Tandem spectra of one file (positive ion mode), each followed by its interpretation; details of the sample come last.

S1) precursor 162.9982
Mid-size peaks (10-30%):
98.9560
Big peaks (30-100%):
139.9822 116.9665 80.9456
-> Likely inorganic or metal-containing ion. Retention time: 5.2 min.

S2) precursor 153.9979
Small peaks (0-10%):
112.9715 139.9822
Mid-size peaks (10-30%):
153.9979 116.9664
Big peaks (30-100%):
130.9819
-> Likely inorganic or metal-containing ion. Retention time: 4.8 min.

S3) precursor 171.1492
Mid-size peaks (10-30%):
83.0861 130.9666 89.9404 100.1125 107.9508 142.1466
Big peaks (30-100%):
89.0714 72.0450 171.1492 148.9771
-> Tentatively 3-Cyclohexyl-1,1-dimethylurea, CN(C)C(=O)NC1CCCCC1 or a related isomer (C9H18N2O, [M+H]+). Retention time: 5.1 min.
Fragment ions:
- 171.1492: precursor
- 100.1125: C6H14N+ (C3H5NO lost)
- 89.0714: C3H9N2O+ (C6H10 lost)
- 83.0861: C6H11+ (C3H8N2O lost)
- 72.0450: C3H6NO+ (C6H13N lost)
Structure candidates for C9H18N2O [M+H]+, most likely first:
- 3-Cyclohexyl-1,1-dimethylurea, CN(C)C(=O)NC1CCCCC1: 0.47
- something else: 0.53

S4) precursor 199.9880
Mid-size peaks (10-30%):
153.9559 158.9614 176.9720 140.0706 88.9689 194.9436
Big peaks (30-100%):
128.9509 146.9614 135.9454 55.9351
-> Likely inorganic or metal-containing ion. Retention time: 5.1 min.

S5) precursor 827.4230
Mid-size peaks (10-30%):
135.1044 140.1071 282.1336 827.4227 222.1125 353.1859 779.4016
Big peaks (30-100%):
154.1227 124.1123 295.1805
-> C46H59N4O10+; most likely C46H58N4O10 as [M+H]+. No structure assigned. Retention time: 5.3 min.
Fragment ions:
- 827.4227: precursor
- 779.4016: C45H55N4O8+ (CH4O2 lost)
- 353.1859: C21H25N2O3+
- 295.1805: C19H23N2O+
- 282.1336: C14H20NO5+
- 222.1125: C12H16NO3+
- 154.1227: C9H16NO+
- 140.1071: C8H14NO+
- 135.1044: C9H13N+•
- 124.1123: C8H14N+
Structure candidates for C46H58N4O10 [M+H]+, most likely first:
- CCC1(O)CC2CN(CCc3c([nH]c4ccccc34)C(C(=O)OC)(c3cc4c(cc3OC)N(C)C3C(O)(C(=O)OC)C(OC(C)=O)C5(CC)C=CC[N+]6([O-])CCC43C56)C2)C1: 0.10
- CCC1(O)CC2CC(C(=O)OC)(c3cc4c(cc3OC)N(C)C3C(O)(C(=O)OC)C(OC(C)=O)C5(CC)C=CCN6CCC43C65)c3[nH]c4ccccc4c3CC[N+]([O-])(C2)C1: 0.07
- CCC1(O)CC2CN(CCc3c([nH]c4ccccc34)C(C(=O)OC)(c3cc4c(cc3OC)N(C)C3C(O)(C(=O)OC)C(OC(=O)CO)C5(CC)C=CCN6CCC43C65)C2)C1: 0.07
- something else: 0.76

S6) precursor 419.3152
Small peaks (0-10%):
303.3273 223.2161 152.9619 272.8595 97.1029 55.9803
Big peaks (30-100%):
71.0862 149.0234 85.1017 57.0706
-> C26H43O4+; most likely C26H42O4 as [M+H]+. No structure assigned. Likely class: Benzene and substituted derivatives. Retention time: 5.1 min.
Fragment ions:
- 149.0234: C8H5O3+
- 85.1017: C6H13+
- 71.0862: C5H11+
- 57.0706: C4H9+
Structure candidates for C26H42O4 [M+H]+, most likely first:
- Diisononyl phthalate, CC(C)CCCCCCOC(=O)c1ccccc1C(=O)OCCCCCCC(C)C: 0.30
- Bis(3,5,5-trimethylhexyl) phthalate, CC(CCOC(=O)c1ccccc1C(=O)OCCC(C)CC(C)(C)C)CC(C)(C)C: 0.05
- bis(2,4-dimethylheptyl) benzene-1,2-dicarboxylate, CCCC(C)CC(C)COC(=O)c1ccccc1C(=O)OCC(C)CC(C)CCC: 0.03
- something else: 0.62

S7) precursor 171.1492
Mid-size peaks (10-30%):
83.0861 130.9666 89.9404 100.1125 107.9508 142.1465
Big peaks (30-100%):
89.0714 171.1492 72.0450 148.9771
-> Tentatively 3-Cyclohexyl-1,1-dimethylurea, CN(C)C(=O)NC1CCCCC1 or a related isomer (C9H18N2O, [M+H]+). Retention time: 5.0 min.
Fragment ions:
- 171.1492: precursor
- 100.1125: C6H14N+ (C3H5NO lost)
- 89.0714: C3H9N2O+ (C6H10 lost)
- 83.0861: C6H11+ (C3H8N2O lost)
- 72.0450: C3H6NO+ (C6H13N lost)
Structure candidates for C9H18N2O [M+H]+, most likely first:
- 3-Cyclohexyl-1,1-dimethylurea, CN(C)C(=O)NC1CCCCC1: 0.48
- something else: 0.52

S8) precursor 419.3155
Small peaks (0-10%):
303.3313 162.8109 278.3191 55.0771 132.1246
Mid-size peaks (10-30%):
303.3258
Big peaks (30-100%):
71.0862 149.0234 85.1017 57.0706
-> C26H43O4+; most likely C26H42O4 as [M+H]+. No structure assigned. Likely class: Benzene and substituted derivatives. Retention time: 5.3 min.
Fragment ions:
- 149.0234: C8H5O3+
- 85.1017: C6H13+
- 71.0862: C5H11+
- 57.0706: C4H9+
Structure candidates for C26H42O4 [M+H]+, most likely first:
- Diisononyl phthalate, CC(C)CCCCCCOC(=O)c1ccccc1C(=O)OCCCCCCC(C)C: 0.30
- Bis(3,5,5-trimethylhexyl) phthalate, CC(CCOC(=O)c1ccccc1C(=O)OCCC(C)CC(C)(C)C)CC(C)(C)C: 0.05
- bis(2,4-dimethylheptyl) benzene-1,2-dicarboxylate, CCCC(C)CC(C)COC(=O)c1ccccc1C(=O)OCC(C)CC(C)CCC: 0.03
- something else: 0.62

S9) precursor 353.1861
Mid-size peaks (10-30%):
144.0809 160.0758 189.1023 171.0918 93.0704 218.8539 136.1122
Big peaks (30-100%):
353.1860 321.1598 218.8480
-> C21H25N2O3+; most likely C21H24N2O3 as [M+H]+. No structure assigned. Retention time: 4.7 min.
Fragment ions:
- 353.1860: precursor
- 321.1598: C20H21N2O2+ (CH4O lost)
- 189.1023: C11H13N2O+
- 171.0918: C11H11N2+
- 160.0758: C10H10NO+
- 144.0809: C10H10N+
- 136.1122: C9H14N+
- 93.0704: C7H9+
Structure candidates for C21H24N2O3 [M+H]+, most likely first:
- 16-hydroxytabersonine, CCC12C=CCN3CCC4(C(=C(C(=O)OC)C1)Nc1cc(O)ccc14)C32: 0.26
- Melodinine P, CCC12C=CCN3CCC4(C(=C(C(=O)OC)C1)Nc1ccc(O)cc14)C32: 0.09
- CCC1=CC2CN3CCc4c([nH]c5ccc(O)cc45)C(C(=O)OC)(C2)C13: 0.09
- something else: 0.56

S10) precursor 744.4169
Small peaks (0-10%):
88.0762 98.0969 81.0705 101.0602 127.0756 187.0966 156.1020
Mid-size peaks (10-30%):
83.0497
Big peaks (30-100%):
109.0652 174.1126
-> Tentatively Leucomycin A9, COC1C(O)CC(=O)OC(C)CC=CC=CC(O)C(C)CC(CC=O)C1OC1OC(C)C(OC2CC(C)(O)C(OC(C)=O)C(C)O2)C(N(C)C)C1O (C37H61NO14, [M+H]+). Likely class: Organooxygen compounds. Retention time: 4.9 min.
Fragment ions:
- 187.0966: C9H15O4+
- 174.1126: C8H16NO3+
- 156.1020: C8H14NO2+
- 127.0756: C7H11O2+
- 109.0652: C7H9O+
- 101.0602: C5H9O2+
- 98.0969: C6H12N+
- 88.0762: C4H10NO+
- 83.0497: C5H7O+
- 81.0705: C6H9+
Structure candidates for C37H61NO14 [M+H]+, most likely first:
- Leucomycin A9, COC1C(O)CC(=O)OC(C)CC=CC=CC(O)C(C)CC(CC=O)C1OC1OC(C)C(OC2CC(C)(O)C(OC(C)=O)C(C)O2)C(N(C)C)C1O: 0.66
- COC1C(OC(C)=O)CC(=O)OC(C)CC=CC=CC(O)C(C)CC(CC=O)C1OC1OC(C)C(OC2CC(C)(O)C(O)C(C)O2)C(N(C)C)C1O: 0.04
- something else: 0.30

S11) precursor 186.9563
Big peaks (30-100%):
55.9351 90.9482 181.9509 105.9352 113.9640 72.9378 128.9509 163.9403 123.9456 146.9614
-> Likely inorganic or metal-containing ion. Retention time: 5.1 min.

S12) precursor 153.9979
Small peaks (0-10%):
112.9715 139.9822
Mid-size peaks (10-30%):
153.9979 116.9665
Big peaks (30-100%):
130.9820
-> Likely inorganic or metal-containing ion. Retention time: 5.1 min.

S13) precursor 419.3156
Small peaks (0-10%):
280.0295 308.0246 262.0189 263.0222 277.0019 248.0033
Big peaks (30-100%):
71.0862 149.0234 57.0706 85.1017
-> C26H43O4+; most likely C26H42O4 as [M+H]+. No structure assigned. Likely class: Benzene and substituted derivatives. Retention time: 4.9 min.
Fragment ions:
- 149.0234: C8H5O3+
- 85.1017: C6H13+
- 71.0862: C5H11+
- 57.0706: C4H9+
Structure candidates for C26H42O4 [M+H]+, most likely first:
- Diisononyl phthalate, CC(C)CCCCCCOC(=O)c1ccccc1C(=O)OCCCCCCC(C)C: 0.30
- Bis(3,5,5-trimethylhexyl) phthalate, CC(CCOC(=O)c1ccccc1C(=O)OCCC(C)CC(C)(C)C)CC(C)(C)C: 0.05
- bis(2,4-dimethylheptyl) benzene-1,2-dicarboxylate, CCCC(C)CC(C)COC(=O)c1ccccc1C(=O)OCC(C)CC(C)CCC: 0.03
- something else: 0.62

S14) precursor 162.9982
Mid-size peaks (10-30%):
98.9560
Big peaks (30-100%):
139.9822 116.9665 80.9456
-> Likely inorganic or metal-containing ion. Retention time: 4.7 min.

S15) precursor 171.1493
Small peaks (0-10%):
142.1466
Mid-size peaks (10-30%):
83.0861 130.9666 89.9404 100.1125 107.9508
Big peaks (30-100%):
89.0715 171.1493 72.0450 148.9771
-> C9H19N2O+; most likely C9H18N2O as [M+H]+. No structure assigned. Retention time: 4.7 min.
Fragment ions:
- 171.1493: precursor
- 100.1125: C6H14N+ (C3H5NO lost)
- 89.0715: C3H9N2O+ (C6H10 lost)
- 83.0861: C6H11+ (C3H8N2O lost)
- 72.0450: C3H6NO+ (C6H13N lost)
Structure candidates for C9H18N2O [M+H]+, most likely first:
- 3-Cyclohexyl-1,1-dimethylurea, CN(C)C(=O)NC1CCCCC1: 0.49
- something else: 0.51

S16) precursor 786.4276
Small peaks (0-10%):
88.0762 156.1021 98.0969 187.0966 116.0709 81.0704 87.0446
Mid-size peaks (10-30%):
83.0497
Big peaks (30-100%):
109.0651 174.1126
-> C39H64NO15+; most likely C39H63NO15 as [M+H]+. No structure assigned. Likely class: Carboxylic acids and derivatives. Retention time: 5.3 min.
Fragment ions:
- 187.0966: C9H15O4+
- 174.1126: C8H16NO3+
- 156.1021: C8H14NO2+
- 109.0651: C7H9O+
- 98.0969: C6H12N+
- 88.0762: C4H10NO+
- 83.0497: C5H7O+
Structure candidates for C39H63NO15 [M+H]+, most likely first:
- Leucomycin A8, COC1C(OC(C)=O)CC(=O)OC(C)CC=CC=CC(O)C(C)CC(CC=O)C1OC1OC(C)C(OC2CC(C)(O)C(OC(C)=O)C(C)O2)C(N(C)C)C1O: 0.30
- COC1C(O)CC(=O)OC(C)CC=CC=CC(OC(C)=O)C(C)CC(CC=O)C1OC1OC(C)C(OC2CC(C)(O)C(OC(C)=O)C(C)O2)C(N(C)C)C1O: 0.06
- something else: 0.64

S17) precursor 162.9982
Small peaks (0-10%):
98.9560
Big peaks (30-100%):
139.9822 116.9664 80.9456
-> Likely inorganic or metal-containing ion. Retention time: 4.9 min.

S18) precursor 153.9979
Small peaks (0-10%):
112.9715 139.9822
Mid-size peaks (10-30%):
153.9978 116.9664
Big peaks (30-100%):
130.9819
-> Likely inorganic or metal-containing ion. Retention time: 4.9 min.

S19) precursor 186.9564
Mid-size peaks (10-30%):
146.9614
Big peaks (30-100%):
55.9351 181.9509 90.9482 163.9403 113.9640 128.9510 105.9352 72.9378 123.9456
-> Likely inorganic or metal-containing ion. Retention time: 4.7 min.

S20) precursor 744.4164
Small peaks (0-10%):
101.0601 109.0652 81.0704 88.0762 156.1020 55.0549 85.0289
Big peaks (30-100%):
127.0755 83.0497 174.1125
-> Tentatively COC1C(OC(C)=O)CC(=O)OC(C)CC=CC=CC(O)C(C)CC(CC=O)C1OC1OC(C)C(OC2CC(C)(O)C(O)C(C)O2)C(N(C)C)C1O or a related isomer (C37H61NO14, [M+H]+). Likely class: Organooxygen compounds. Retention time: 4.6 min.
Fragment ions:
- 174.1125: C8H16NO3+
- 127.0755: C7H11O2+
- 109.0652: C7H9O+
- 101.0601: C5H9O2+
- 88.0762: C4H10NO+
- 83.0497: C5H7O+
- 81.0704: C6H9+
Structure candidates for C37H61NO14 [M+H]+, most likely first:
- COC1C(OC(C)=O)CC(=O)OC(C)CC=CC=CC(O)C(C)CC(CC=O)C1OC1OC(C)C(OC2CC(C)(O)C(O)C(C)O2)C(N(C)C)C1O: 0.12
- Leucomycin A9, COC1C(O)CC(=O)OC(C)CC=CC=CC(O)C(C)CC(CC=O)C1OC1OC(C)C(OC2CC(C)(O)C(OC(C)=O)C(C)O2)C(N(C)C)C1O: 0.04
- something else: 0.84

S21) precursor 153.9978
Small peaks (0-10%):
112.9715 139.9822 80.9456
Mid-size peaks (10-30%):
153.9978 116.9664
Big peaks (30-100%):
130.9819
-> Likely inorganic or metal-containing ion. Retention time: 5.2 min.

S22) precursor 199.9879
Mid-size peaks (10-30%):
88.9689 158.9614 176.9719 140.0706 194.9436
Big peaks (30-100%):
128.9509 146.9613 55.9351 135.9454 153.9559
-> Likely inorganic or metal-containing ion. Retention time: 5.2 min.

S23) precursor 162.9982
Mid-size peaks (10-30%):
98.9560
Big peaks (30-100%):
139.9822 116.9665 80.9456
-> Likely inorganic or metal-containing ion. Retention time: 4.8 min.

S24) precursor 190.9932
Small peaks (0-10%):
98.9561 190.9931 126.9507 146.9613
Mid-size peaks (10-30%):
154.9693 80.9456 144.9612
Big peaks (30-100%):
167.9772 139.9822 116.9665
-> Likely inorganic or metal-containing ion. Retention time: 4.7 min.

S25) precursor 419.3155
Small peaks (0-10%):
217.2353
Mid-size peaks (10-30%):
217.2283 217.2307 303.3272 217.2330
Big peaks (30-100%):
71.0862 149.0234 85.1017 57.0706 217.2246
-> Best ion formula, uncertain: C26H43O4+. The call may need more than this one scan. Retention time: 4.6 min.
Fragment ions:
- 149.0234: C8H5O3+
- 85.1017: C6H13+
- 71.0862: C5H11+
- 57.0706: C4H9+

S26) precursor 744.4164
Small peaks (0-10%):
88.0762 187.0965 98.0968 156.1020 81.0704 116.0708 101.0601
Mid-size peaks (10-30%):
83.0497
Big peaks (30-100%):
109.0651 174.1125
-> Tentatively Leucomycin A9, COC1C(O)CC(=O)OC(C)CC=CC=CC(O)C(C)CC(CC=O)C1OC1OC(C)C(OC2CC(C)(O)C(OC(C)=O)C(C)O2)C(N(C)C)C1O (C37H61NO14, [M+H]+). Likely class: Organooxygen compounds. Retention time: 5.1 min.
Fragment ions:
- 187.0965: C9H15O4+
- 174.1125: C8H16NO3+
- 109.0651: C7H9O+
- 88.0762: C4H10NO+
- 83.0497: C5H7O+
Structure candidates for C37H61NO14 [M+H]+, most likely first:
- Leucomycin A9, COC1C(O)CC(=O)OC(C)CC=CC=CC(O)C(C)CC(CC=O)C1OC1OC(C)C(OC2CC(C)(O)C(OC(C)=O)C(C)O2)C(N(C)C)C1O: 0.69
- COC1C(OC(C)=O)CC(=O)OC(C)CC=CC=CC(O)C(C)CC(CC=O)C1OC1OC(C)C(OC2CC(C)(O)C(O)C(C)O2)C(N(C)C)C1O: 0.04
- something else: 0.27

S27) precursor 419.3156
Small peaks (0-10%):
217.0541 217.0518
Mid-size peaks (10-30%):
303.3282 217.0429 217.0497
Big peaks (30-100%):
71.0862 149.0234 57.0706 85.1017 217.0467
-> C26H43O4+; most likely C26H42O4 as [M+H]+. No structure assigned. Likely class: Benzene and substituted derivatives. Retention time: 4.7 min.
Fragment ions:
- 149.0234: C8H5O3+
- 85.1017: C6H13+
- 71.0862: C5H11+
- 57.0706: C4H9+
Structure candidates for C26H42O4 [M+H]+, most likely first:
- Diisononyl phthalate, CC(C)CCCCCCOC(=O)c1ccccc1C(=O)OCCCCCCC(C)C: 0.30
- Bis(3,5,5-trimethylhexyl) phthalate, CC(CCOC(=O)c1ccccc1C(=O)OCCC(C)CC(C)(C)C)CC(C)(C)C: 0.05
- bis(2,4-dimethylheptyl) benzene-1,2-dicarboxylate, CCCC(C)CC(C)COC(=O)c1ccccc1C(=O)OCC(C)CC(C)CCC: 0.03
- something else: 0.62

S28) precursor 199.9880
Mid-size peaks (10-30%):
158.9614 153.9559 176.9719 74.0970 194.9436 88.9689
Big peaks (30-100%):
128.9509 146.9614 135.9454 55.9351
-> Likely inorganic or metal-containing ion. Retention time: 4.7 min.

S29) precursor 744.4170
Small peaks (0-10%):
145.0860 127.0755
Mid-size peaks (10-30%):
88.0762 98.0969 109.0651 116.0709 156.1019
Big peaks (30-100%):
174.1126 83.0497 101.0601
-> Tentatively COC1C(OC(C)=O)CC(=O)OC(C)CC=CC=CC(O)C(C)CC(CC=O)C1OC1OC(C)C(OC2CC(C)(O)C(O)C(C)O2)C(N(C)C)C1O or a related isomer (C37H61NO14, [M+H]+). Likely class: Organooxygen compounds. Retention time: 4.8 min.
Fragment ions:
- 174.1126: C8H16NO3+
- 156.1019: C8H14NO2+
- 145.0860: C7H13O3+
- 127.0755: C7H11O2+
- 116.0709: C5H10NO2+
- 109.0651: C7H9O+
- 101.0601: C5H9O2+
- 98.0969: C6H12N+
- 88.0762: C4H10NO+
- 83.0497: C5H7O+
Structure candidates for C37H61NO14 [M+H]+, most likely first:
- COC1C(OC(C)=O)CC(=O)OC(C)CC=CC=CC(O)C(C)CC(CC=O)C1OC1OC(C)C(OC2CC(C)(O)C(O)C(C)O2)C(N(C)C)C1O: 0.35
- COC1C(O)CC(=O)OC(C)CC=CC=CC(OC(C)=O)C(C)CC(CC=O)C1OC1OC(C)C(OC2CC(C)(O)C(O)C(C)O2)C(N(C)C)C1O: 0.17
- something else: 0.48

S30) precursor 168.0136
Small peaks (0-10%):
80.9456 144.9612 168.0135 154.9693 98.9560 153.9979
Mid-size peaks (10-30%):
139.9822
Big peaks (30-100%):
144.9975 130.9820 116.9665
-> Likely inorganic or metal-containing ion. Retention time: 4.7 min.

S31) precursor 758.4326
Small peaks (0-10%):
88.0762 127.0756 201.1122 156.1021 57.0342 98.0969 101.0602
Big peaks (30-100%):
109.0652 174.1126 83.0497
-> Tentatively Leucomycin A7, CCC(=O)OC1C(C)OC(OC2C(C)OC(OC3C(CC=O)CC(C)C(O)C=CC=CCC(C)OC(=O)CC(O)C3OC)C(O)C2N(C)C)CC1(C)O (C38H63NO14, [M+H]+). Retention time: 5.3 min.
Fragment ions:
- 201.1122: C10H17O4+
- 174.1126: C8H16NO3+
- 156.1021: C8H14NO2+
- 127.0756: C7H11O2+
- 109.0652: C7H9O+
- 98.0969: C6H12N+
- 88.0762: C4H10NO+
- 83.0497: C5H7O+
- 57.0342: C3H5O+
Structure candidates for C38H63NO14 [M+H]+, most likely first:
- Leucomycin A7, CCC(=O)OC1C(C)OC(OC2C(C)OC(OC3C(CC=O)CC(C)C(O)C=CC=CCC(C)OC(=O)CC(O)C3OC)C(O)C2N(C)C)CC1(C)O: 0.69
- something else: 0.31

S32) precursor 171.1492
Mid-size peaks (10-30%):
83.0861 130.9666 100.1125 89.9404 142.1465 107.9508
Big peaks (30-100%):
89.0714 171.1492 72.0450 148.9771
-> Tentatively 3-Cyclohexyl-1,1-dimethylurea, CN(C)C(=O)NC1CCCCC1 or a related isomer (C9H18N2O, [M+H]+). Retention time: 4.6 min.
Fragment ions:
- 171.1492: precursor
- 100.1125: C6H14N+ (C3H5NO lost)
- 89.0714: C3H9N2O+ (C6H10 lost)
- 83.0861: C6H11+ (C3H8N2O lost)
- 72.0450: C3H6NO+ (C6H13N lost)
Structure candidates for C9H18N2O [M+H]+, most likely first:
- 3-Cyclohexyl-1,1-dimethylurea, CN(C)C(=O)NC1CCCCC1: 0.47
- something else: 0.53

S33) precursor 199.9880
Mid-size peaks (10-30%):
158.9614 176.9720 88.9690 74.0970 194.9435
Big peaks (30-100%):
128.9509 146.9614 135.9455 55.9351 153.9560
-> Likely inorganic or metal-containing ion. Retention time: 4.6 min.

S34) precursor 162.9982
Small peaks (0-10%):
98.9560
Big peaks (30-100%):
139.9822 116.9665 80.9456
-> Likely inorganic or metal-containing ion. Retention time: 5.1 min.

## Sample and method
Instrument: Q Exactive HF
Preparation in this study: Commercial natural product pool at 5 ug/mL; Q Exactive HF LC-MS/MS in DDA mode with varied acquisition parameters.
This injection: method: DDA, MS2 resolution 120K; dose: 5 ug/mL; material: commercial natural products pool
Study: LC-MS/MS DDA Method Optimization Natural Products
